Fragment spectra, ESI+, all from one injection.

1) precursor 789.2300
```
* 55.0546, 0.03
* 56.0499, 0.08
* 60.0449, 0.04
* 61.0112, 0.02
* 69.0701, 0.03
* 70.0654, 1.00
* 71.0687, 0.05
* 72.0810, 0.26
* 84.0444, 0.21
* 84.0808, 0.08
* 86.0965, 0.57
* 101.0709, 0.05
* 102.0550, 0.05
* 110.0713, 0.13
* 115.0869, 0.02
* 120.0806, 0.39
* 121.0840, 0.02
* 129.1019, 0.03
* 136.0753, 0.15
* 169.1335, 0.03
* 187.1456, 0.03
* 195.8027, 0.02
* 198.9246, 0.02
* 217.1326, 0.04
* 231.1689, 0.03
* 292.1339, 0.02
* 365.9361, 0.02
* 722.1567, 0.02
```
By mass alone: 120.0806 C8H10N+, 101.0709 C4H9N2O+, 86.0965 C5H12N+, 84.0808 C5H10N+, 84.0444 C4H6NO+, 72.0810 C4H10N+, 70.0654 C4H8N+, 56.0499 C3H6N+. Retention 2.2 min.

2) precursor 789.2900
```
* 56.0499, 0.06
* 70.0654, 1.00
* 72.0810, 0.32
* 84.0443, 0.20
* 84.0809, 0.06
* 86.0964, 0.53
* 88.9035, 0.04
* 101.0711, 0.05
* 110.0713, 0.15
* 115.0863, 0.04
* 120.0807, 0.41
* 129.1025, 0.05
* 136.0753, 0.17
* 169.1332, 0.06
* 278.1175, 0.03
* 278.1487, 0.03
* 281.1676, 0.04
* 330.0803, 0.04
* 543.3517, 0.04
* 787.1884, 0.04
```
By mass alone: 129.1025 C6H13N2O+, 120.0807 C8H10N+, 86.0964 C5H12N+, 84.0809 C5H10N+, 84.0443 C4H6NO+, 72.0810 C4H10N+, 70.0654 C4H8N+, 56.0499 C3H6N+. Retention 2.2 min.

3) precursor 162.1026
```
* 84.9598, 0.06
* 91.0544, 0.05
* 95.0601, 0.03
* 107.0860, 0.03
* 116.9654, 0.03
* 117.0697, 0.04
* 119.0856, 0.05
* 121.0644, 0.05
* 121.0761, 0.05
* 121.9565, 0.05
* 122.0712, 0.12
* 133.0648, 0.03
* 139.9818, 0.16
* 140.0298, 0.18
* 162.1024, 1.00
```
Best ion formula, uncertain: C9H12N3+. The call may need more than this one scan. Retention 2.2 min.

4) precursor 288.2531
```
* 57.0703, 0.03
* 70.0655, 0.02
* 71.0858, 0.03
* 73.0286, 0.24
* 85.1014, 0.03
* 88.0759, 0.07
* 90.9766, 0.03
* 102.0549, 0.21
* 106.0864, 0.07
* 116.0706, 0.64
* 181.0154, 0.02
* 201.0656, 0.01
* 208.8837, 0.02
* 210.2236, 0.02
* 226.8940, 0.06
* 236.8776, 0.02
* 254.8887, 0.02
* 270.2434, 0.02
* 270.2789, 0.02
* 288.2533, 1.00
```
Likely 2-(dodecylamino)-3-hydroxybutanoic acid, CCCCCCCCCCCCNC(C(=O)O)C(C)O or a close isomer (C16H33NO3, [M+H]+). (p = 0.76). Retention 2.3 min.
Possible structures for C16H33NO3 [M+H]+ (probability): 2-(dodecylamino)-3-hydroxybutanoic acid, CCCCCCCCCCCCNC(C(=O)O)C(C)O: 0.17 | 3-[2-hydroxydodecyl(methyl)amino]propanoic acid, CCCCCCCCCCC(O)CN(C)CCC(=O)O: 0.06 | none of these: 0.77
Assigned peaks: 57.0703: C4H9+ | 71.0858: C5H11+ | 73.0286: C3H5O2+ | 88.0759: C4H10NO+ | 102.0549: C4H8NO2+ | 106.0864: C4H12NO2+ | 116.0706: C5H10NO2+ | 288.2533: precursor

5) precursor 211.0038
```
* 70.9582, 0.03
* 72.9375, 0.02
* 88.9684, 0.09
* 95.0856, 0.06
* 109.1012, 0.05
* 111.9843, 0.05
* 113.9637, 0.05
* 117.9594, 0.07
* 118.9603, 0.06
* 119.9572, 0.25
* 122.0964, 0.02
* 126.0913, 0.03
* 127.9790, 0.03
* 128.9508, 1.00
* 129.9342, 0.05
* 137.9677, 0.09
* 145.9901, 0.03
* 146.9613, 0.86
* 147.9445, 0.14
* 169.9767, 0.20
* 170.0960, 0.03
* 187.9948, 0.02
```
Reads as inorganic or metal-containing ion. (p = 0.80). Retention 2.4 min.

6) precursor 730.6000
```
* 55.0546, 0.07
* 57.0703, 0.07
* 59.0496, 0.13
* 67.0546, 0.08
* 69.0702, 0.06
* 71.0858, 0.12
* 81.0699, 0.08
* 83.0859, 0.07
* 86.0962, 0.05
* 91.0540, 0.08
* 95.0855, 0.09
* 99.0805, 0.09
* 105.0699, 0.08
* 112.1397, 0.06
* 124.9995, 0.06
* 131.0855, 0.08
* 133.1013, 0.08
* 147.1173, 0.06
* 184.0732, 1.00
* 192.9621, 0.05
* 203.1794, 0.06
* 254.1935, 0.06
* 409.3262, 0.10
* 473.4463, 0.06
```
By mass alone: 147.1173 C11H15+, 133.1013 C10H13+, 131.0855 C10H11+, 105.0699 C8H9+, 99.0805 C6H11O+, 95.0855 C7H11+, 91.0540 C7H7+, 83.0859 C6H11+, 81.0699 C6H9+, 71.0858 C5H11+, 69.0702 C5H9+, 67.0546 C5H7+, 59.0496 C3H7O+, 57.0703 C4H9+, 55.0546 C4H7+. Retention 2.6 min.

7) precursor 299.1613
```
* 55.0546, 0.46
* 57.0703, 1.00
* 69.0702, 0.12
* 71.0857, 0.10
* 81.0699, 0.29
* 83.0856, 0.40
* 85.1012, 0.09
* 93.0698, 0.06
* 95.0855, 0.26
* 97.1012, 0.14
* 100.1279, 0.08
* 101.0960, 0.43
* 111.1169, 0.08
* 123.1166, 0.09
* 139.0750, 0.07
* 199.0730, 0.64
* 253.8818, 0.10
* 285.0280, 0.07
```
Likely Bis(2-butoxyethyl) hydrogen phosphate, CCCCOCCOP(=O)(O)OCCOCCCC or a close isomer (C12H27O6P, [M+H]+). Likely class: Organic phosphoric acids and derivatives. (p = 0.84). Retention 2.7 min.
Possible structures for C12H27O6P [M+H]+ (probability): Bis(2-butoxyethyl) hydrogen phosphate, CCCCOCCOP(=O)(O)OCCOCCCC: 0.39 | bis[2-(2-methylpropoxy)ethyl] hydrogen phosphate, CC(C)COCCOP(=O)(O)OCCOCC(C)C: 0.05 | none of these: 0.56
Assigned peaks: 55.0546: C4H7+ | 57.0703: C4H9+ | 69.0702: C5H9+ | 71.0857: C5H11+ | 81.0699: C6H9+ | 83.0856: C6H11+ | 85.1012: C6H13+ | 93.0698: C7H9+ | 95.0855: C7H11+ | 97.1012: C7H13+ | 101.0960: C6H13O+ | 111.1169: C8H15+ | 123.1166: C9H15+ | 139.0750: C8H11O2+ | 199.0730: C6H16O5P+

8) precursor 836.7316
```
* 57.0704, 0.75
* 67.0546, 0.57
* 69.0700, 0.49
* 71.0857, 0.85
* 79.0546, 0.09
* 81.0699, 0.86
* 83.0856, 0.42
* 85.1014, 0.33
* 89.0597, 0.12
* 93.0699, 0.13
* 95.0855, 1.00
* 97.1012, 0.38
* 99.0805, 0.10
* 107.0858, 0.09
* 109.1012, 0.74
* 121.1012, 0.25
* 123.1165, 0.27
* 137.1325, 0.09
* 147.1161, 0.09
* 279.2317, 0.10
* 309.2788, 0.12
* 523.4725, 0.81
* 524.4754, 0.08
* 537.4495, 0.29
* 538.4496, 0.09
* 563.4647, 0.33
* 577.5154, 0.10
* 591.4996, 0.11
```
Best ion formula, uncertain: C51H98NO7+. Retention 2.8 min.
Assigned peaks: 57.0704: C4H9+ | 67.0546: C5H7+ | 69.0700: C5H9+ | 71.0857: C5H11+ | 79.0546: C6H7+ | 81.0699: C6H9+ | 83.0856: C6H11+ | 85.1014: C6H13+ | 93.0699: C7H9+ | 95.0855: C7H11+ | 97.1012: C7H13+ | 99.0805: C6H11O+ | 107.0858: C8H11+ | 109.1012: C8H13+ | 121.1012: C9H13+ | 123.1165: C9H15+ | 137.1325: C10H17+ | 147.1161: C11H15+ | 279.2317: C18H31O2+ | 309.2788: C20H37O2+ | 523.4725: C33H63O4+ | 537.4495: C33H61O5+ | 538.4496: C32H60NO5+ | 563.4647: C35H63O5+ | 591.4996: C37H67O5+

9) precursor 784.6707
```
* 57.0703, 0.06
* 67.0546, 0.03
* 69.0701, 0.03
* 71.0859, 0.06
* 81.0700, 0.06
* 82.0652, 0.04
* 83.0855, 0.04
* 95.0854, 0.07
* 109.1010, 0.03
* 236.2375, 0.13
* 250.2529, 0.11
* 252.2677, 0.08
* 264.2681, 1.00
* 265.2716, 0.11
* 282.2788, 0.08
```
Tentatively the lipid HexCer 40:1;O2 (C46H89NO8, [M+H]+). (p = 0.50). Retention 3.0 min.
Assigned peaks: 57.0703: C4H9+ | 71.0859: C5H11+ | 81.0700: C6H9+ | 82.0652: C5H8N+ | 83.0855: C6H11+ | 95.0854: C7H11+ | 236.2375: C16H30N+ | 250.2529: C17H32N+ | 252.2677: C17H34N+ | 264.2681: C18H34N+ | 282.2788: C18H36NO+

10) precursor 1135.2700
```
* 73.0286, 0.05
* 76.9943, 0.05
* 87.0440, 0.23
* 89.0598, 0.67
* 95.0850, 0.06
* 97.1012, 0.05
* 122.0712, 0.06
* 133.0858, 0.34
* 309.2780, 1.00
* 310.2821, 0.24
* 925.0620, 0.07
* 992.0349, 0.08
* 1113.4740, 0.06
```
By mass alone: 97.1012 C7H13+, 95.0850 C7H11+, 89.0598 C4H9O2+, 87.0440 C4H7O2+. Retention 3.0 min.

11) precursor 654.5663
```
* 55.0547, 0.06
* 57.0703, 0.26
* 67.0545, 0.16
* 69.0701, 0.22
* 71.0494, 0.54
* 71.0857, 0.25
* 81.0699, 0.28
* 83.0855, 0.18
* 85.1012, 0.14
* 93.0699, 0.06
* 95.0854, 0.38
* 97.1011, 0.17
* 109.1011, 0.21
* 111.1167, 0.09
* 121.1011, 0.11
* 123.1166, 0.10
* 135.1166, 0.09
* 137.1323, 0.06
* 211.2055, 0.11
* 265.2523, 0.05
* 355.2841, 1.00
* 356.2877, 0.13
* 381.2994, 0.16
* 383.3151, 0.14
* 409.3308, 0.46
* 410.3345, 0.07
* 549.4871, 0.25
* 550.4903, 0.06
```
Best ion formula, uncertain: C39H76NO6+. Retention 3.0 min.
Assigned peaks: 55.0547: C4H7+ | 57.0703: C4H9+ | 67.0545: C5H7+ | 69.0701: C5H9+ | 71.0494: C4H7O+ | 71.0857: C5H11+ | 81.0699: C6H9+ | 83.0855: C6H11+ | 85.1012: C6H13+ | 93.0699: C7H9+ | 95.0854: C7H11+ | 97.1011: C7H13+ | 109.1011: C8H13+ | 111.1167: C8H15+ | 121.1011: C9H13+ | 123.1166: C9H15+ | 135.1166: C10H15+ | 137.1323: C10H17+ | 211.2055: C14H27O+ | 265.2523: C18H33O+ | 355.2841: C21H39O4+ | 381.2994: C23H41O4+ | 383.3151: C23H43O4+ | 409.3308: C25H45O4+ | 549.4871: C35H65O4+

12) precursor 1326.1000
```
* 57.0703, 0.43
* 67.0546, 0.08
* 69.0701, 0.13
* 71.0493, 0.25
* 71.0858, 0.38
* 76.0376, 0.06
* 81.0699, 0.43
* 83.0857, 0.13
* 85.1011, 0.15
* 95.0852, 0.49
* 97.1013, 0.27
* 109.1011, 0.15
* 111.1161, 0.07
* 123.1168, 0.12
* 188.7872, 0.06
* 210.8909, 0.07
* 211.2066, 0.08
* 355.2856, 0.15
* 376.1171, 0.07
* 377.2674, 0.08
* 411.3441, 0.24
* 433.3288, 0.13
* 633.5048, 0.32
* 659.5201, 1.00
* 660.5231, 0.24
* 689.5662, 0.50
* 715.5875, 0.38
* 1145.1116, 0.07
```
Ion formula C82H149O12+; adduct and structure open. Likely class: Glycerolipids. This ion alone may not settle the call. (p = 0.96). Retention 3.0 min.
Assigned peaks: 57.0703: C4H9+ | 67.0546: C5H7+ | 69.0701: C5H9+ | 71.0493: C4H7O+ | 71.0858: C5H11+ | 81.0699: C6H9+ | 83.0857: C6H11+ | 85.1011: C6H13+ | 95.0852: C7H11+ | 97.1013: C7H13+ | 109.1011: C8H13+ | 111.1161: C8H15+ | 123.1168: C9H15+ | 211.2066: C14H27O+ | 355.2856: C21H39O4+ | 377.2674: C23H37O4+ | 433.3288: C27H45O4+

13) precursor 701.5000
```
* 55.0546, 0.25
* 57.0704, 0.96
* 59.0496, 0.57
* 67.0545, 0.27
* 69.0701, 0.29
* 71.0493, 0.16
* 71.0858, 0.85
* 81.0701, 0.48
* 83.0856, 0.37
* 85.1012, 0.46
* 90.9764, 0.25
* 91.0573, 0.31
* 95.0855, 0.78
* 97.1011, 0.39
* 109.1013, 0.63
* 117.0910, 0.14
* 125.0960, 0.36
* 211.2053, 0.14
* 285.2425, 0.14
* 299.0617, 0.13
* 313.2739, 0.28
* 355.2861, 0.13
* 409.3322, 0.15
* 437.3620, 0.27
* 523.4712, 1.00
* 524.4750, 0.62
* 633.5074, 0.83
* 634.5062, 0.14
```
Ranked ion formulas (unconfirmed): C42H69O8+, score 0.55. Top candidate: [M+H]+ of C42H68O8. Under C42H69O8+: fragments: 523.4712 C33H63O4+, 437.3620 C27H49O4+, 409.3322 C25H45O4+, 355.2861 C21H39O4+, 313.2739 C19H37O3+, 285.2425 C17H33O3+, 211.2053 C14H27O+, 125.0960 C8H13O+, 117.0910 C6H13O2+, 109.1013 C8H13+, 97.1011 C7H13+, 95.0855 C7H11+, 85.1012 C6H13+, 83.0856 C6H11+, 81.0701 C6H9+, 71.0858 C5H11+, 71.0493 C4H7O+, 69.0701 C5H9+, 67.0545 C5H7+, 59.0496 C3H7O+, 57.0704 C4H9+, 55.0546 C4H7+. Retention 3.1 min.

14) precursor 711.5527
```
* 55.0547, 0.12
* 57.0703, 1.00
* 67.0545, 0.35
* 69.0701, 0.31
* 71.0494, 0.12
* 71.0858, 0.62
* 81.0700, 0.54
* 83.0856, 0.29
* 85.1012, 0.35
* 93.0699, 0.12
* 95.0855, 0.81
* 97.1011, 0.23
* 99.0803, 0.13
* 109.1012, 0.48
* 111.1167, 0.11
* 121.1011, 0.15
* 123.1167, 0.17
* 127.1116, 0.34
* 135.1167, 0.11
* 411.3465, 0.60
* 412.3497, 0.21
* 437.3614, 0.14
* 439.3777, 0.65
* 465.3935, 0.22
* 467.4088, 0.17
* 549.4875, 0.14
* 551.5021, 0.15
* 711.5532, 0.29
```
C43H76NaO6+; most likely C43H76O6 as [M+Na]+. No structure assigned. Likely class: Glycerolipids. (p = 0.83). Retention 3.1 min.
Assigned peaks: 55.0547: C4H7+ | 57.0703: C4H9+ | 67.0545: C5H7+ | 69.0701: C5H9+ | 71.0494: C4H7O+ | 71.0858: C5H11+ | 81.0700: C6H9+ | 83.0856: C6H11+ | 85.1012: C6H13+ | 93.0699: C7H9+ | 95.0855: C7H11+ | 97.1011: C7H13+ | 99.0803: C6H11O+ | 109.1012: C8H13+ | 111.1167: C8H15+ | 121.1011: C9H13+ | 123.1167: C9H15+ | 127.1116: C8H15O+ | 135.1167: C10H15+ | 711.5532: precursor

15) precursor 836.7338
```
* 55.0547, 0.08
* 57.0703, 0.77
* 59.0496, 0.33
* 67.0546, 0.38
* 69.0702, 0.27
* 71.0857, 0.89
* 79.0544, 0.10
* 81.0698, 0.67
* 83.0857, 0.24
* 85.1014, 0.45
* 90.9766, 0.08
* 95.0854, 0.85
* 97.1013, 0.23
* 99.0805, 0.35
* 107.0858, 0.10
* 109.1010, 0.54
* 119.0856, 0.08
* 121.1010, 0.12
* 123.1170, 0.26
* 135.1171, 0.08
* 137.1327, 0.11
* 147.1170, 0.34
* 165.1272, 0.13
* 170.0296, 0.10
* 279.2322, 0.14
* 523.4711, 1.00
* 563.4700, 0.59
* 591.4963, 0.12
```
Best ion formula, uncertain: C51H98NO7+. Retention 3.3 min.
Assigned peaks: 55.0547: C4H7+ | 57.0703: C4H9+ | 59.0496: C3H7O+ | 67.0546: C5H7+ | 69.0702: C5H9+ | 71.0857: C5H11+ | 79.0544: C6H7+ | 81.0698: C6H9+ | 83.0857: C6H11+ | 85.1014: C6H13+ | 95.0854: C7H11+ | 97.1013: C7H13+ | 99.0805: C6H11O+ | 107.0858: C8H11+ | 109.1010: C8H13+ | 119.0856: C9H11+ | 121.1010: C9H13+ | 123.1170: C9H15+ | 135.1171: C10H15+ | 137.1327: C10H17+ | 147.1170: C11H15+ | 165.1272: C11H17O+ | 170.0296: C3H8NO7+ | 279.2322: C18H31O2+ | 523.4711: C33H63O4+ | 563.4700: C35H63O5+ | 591.4963: C37H67O5+

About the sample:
Mass spectrometer: Q Exactive
Study design: Untargeted metabolomics of cheese-associated microbial cultures, including bacterial and fungal isolates grown alone and in co-culture with E. coli strains. The design includes monocultures and pairwise co-cultures plus solvent, wash and standard runs.
Run type: blank
Method: C18 RP-UHPLC positive, Q Exactive
Study: cheese cultures - Jan 2018
Tags: cheese, bacteria, fungi, untargeted
Accession: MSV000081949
